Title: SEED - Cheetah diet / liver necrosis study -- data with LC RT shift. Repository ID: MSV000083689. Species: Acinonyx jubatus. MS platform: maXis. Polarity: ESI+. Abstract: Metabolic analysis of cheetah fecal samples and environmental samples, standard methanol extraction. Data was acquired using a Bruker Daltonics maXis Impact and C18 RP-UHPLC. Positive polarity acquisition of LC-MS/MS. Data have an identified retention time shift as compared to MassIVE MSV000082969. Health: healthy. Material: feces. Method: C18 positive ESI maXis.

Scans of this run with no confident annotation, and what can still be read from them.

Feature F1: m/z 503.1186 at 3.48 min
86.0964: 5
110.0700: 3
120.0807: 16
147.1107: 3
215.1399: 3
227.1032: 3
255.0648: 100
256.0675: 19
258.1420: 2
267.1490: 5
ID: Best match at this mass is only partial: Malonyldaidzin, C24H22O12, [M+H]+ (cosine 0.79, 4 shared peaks). No confident formula. Small ions: 120.0807 C8H10N+. Commonly read as 120.0807 (phenylalanine immonium), though other structures fit.

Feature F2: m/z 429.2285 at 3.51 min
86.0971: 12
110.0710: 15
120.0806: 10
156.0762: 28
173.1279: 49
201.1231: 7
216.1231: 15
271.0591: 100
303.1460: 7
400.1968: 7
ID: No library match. No confident formula. Small ions: 173.1279 C8H17N2O2+, 156.0762 C6H10N3O2+, 120.0806 C8H10N+, 110.0710 C5H8N3+.

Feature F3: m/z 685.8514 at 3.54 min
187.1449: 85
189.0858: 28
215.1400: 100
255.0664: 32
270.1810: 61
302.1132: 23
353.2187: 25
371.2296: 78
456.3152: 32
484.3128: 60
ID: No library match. No confident formula.
